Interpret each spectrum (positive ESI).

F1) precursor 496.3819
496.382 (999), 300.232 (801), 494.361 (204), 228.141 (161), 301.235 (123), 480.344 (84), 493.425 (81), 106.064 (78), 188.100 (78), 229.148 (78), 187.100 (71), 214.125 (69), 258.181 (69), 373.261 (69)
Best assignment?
Not annotated. Observed at 11.0 min.

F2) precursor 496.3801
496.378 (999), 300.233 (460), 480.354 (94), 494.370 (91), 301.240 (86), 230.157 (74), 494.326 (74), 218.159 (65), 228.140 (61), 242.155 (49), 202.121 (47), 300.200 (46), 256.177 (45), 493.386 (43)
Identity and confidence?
Tentative composition C32H50NO3+. A better scan would help confirm this. Observed at 11.1 min.

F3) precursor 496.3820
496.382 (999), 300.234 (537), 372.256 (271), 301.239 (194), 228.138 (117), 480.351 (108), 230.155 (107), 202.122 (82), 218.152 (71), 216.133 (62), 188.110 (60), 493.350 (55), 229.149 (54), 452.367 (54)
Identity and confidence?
Formula candidates: C29H54NO3S+, score 0.09. Observed at 11.1 min.

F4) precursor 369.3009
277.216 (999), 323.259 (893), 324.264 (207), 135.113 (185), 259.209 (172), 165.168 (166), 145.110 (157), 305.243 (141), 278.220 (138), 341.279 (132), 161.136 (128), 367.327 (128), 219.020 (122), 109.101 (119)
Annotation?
Tentative composition C22H41O4+. Some main peaks are unassigned, so the spectrum may be mixed. Observed at 11.1 min.

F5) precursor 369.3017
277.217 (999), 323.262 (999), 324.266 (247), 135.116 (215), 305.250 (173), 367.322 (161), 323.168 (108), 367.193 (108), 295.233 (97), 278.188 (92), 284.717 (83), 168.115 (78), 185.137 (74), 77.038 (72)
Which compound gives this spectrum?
Tentative composition C22H41O4+. Some main peaks are unassigned, so the spectrum may be mixed. Observed at 11.1 min.

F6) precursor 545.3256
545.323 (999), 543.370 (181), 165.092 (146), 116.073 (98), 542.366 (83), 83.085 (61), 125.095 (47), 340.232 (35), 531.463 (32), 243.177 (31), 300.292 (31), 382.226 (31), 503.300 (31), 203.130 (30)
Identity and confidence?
Low-mass fragments fit 165.092 C10H13O2+, 83.085 C6H11+. Observed at 11.1 min.

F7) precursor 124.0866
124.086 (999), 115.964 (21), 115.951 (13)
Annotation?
Tentative composition C6H10N3+. A better scan would help confirm this. Observed at 11.1 min.

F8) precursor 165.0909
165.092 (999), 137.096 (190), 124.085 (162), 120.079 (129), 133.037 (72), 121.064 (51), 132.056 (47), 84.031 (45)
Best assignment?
Mass differences fit CO to 137.096. Low-mass fragments fit 137.096 C9H13O+. Observed at 11.1 min.

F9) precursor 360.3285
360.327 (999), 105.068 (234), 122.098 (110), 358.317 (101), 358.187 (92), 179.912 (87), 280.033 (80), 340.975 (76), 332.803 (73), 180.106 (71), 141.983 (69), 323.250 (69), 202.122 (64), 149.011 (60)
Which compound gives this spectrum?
Composition C24H42NO+; not identified further. A better scan would help confirm this. Observed at 11.2 min.

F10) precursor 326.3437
326.343 (999, C21H44NO+ (precursor)), 256.262 (159, C16H34NO+), 257.268 (26), 324.325 (15), 114.120 (10), 246.091 (9), 290.899 (8), 324.119 (7), 214.218 (7), 245.222 (6), 274.272 (6), 181.162 (6), 285.903 (6), 195.095 (6)
What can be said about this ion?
[M+H]+ of C21H43NO; probably amylamine-C16:0, CCCCCCCCCCCCCCCC(=O)NCCCCC or a near isomer. A better scan would help confirm this. Observed at 11.3 min.
Ranked candidates for C21H43NO [M+H]+: 0.14 amylamine-C16:0, CCCCCCCCCCCCCCCC(=O)NCCCCC | 0.86 none of these

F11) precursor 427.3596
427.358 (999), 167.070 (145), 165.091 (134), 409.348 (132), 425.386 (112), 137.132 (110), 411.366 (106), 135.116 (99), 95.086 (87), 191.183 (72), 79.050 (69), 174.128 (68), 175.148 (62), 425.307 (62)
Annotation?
Tentative composition C29H47O2+. A better scan would help confirm this. Observed at 11.3 min.

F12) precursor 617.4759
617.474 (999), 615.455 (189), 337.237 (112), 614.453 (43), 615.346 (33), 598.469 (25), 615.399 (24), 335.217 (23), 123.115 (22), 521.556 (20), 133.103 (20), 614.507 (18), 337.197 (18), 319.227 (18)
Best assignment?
Tentative composition C36H66NaO6+. A better scan would help confirm this. Observed at 11.3 min.

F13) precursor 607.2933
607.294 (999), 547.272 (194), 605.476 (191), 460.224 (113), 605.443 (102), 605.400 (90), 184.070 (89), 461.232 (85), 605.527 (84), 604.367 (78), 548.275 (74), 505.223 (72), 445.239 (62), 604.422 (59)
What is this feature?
Mass differences fit C2H4O2 to 547.272, C6H10O4 to 461.232, C6H10O5 to 445.239. Observed at 11.3 min.

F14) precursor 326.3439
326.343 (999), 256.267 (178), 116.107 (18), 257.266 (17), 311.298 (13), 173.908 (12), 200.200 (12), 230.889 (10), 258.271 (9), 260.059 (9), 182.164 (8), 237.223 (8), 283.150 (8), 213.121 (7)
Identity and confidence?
Tentative composition C21H44NO+. Observed at 11.3 min.

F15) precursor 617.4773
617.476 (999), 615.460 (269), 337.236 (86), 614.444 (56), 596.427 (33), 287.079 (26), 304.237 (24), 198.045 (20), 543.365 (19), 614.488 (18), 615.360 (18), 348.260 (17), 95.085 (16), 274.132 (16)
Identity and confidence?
Tentative composition C36H66NaO6+. Observed at 11.3 min.

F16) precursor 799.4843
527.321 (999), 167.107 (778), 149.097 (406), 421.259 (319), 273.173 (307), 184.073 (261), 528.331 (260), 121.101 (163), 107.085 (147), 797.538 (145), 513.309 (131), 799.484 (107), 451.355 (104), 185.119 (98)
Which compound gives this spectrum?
Low-mass fragments fit 167.107 C10H15O2+, 149.097 C10H13O+, 121.101 C9H13+, 107.085 C8H11+. Observed at 11.3 min.

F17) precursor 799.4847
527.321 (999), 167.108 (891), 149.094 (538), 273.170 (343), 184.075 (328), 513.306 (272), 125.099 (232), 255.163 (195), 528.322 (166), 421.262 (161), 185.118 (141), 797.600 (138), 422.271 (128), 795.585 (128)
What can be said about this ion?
Unknown. Observed at 11.3 min.

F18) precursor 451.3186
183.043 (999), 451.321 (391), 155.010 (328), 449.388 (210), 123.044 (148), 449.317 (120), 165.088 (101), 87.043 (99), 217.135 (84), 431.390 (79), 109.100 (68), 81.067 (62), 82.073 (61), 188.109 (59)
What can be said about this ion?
Tentative composition C23H48O6P+. A better scan would help confirm this. Observed at 11.4 min.

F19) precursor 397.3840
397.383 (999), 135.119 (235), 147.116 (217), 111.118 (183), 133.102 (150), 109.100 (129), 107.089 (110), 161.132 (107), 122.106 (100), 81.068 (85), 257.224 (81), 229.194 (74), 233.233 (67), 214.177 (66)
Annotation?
Composition C29H49+; not identified further. Observed at 11.4 min.

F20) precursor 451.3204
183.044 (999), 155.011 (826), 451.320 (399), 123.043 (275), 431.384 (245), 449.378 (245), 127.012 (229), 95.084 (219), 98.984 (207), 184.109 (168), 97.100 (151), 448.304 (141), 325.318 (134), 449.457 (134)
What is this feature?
Tentative composition C23H48O6P+. A better scan would help confirm this. Observed at 11.4 min.

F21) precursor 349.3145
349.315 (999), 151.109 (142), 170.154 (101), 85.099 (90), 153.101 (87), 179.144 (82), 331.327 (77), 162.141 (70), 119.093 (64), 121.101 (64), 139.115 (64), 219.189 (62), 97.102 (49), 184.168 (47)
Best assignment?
Low-mass fragments fit 121.101 C9H13+, 97.102 C7H13+. Observed at 11.4 min.

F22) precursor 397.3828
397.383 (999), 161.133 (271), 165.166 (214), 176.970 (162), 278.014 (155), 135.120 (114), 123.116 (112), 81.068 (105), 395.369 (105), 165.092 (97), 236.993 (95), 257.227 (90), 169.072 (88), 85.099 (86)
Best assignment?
Tentative composition C29H49+. A better scan would help confirm this. Observed at 11.4 min.

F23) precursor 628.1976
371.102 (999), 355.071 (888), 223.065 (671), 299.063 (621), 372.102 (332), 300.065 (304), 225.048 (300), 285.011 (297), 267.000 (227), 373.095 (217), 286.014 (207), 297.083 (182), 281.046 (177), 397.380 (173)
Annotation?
Likely siloxane background ion. Observed at 11.4 min.

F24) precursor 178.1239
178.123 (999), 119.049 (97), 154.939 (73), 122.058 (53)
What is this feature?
Tentative composition C11H16NO+. A better scan would help confirm this. Observed at 11.4 min.

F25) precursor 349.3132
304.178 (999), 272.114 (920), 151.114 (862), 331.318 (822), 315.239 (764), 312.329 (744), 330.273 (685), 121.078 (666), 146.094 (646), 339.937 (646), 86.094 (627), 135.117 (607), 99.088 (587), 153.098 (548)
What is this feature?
Low-mass fragments fit 135.117 C10H15+. Observed at 11.5 min.

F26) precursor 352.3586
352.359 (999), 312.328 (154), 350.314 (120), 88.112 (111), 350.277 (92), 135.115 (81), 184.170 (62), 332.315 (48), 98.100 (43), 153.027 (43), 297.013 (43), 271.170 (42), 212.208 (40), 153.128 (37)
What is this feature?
Tentative composition C23H46NO+. Observed at 11.5 min.

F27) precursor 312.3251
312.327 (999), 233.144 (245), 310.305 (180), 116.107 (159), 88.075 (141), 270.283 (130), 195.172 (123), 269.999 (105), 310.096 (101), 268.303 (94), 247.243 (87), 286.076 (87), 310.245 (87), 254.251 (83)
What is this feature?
Tentative composition C20H42NO+. A better scan would help confirm this. Observed at 11.5 min.

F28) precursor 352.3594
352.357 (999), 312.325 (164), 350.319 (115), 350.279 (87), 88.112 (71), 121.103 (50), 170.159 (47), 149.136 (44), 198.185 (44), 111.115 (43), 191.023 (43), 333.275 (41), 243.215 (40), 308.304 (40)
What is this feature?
Tentative composition C23H46NO+. A better scan would help confirm this. Observed at 11.5 min.

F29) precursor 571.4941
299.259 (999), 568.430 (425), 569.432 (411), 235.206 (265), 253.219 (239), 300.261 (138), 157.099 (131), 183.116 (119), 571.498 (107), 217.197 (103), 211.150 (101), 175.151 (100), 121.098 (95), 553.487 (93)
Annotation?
Tentative composition C34H67O6+. A better scan would help confirm this. Observed at 11.5 min.

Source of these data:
Sample origin: Mus musculus
Acquired on: maXis
Study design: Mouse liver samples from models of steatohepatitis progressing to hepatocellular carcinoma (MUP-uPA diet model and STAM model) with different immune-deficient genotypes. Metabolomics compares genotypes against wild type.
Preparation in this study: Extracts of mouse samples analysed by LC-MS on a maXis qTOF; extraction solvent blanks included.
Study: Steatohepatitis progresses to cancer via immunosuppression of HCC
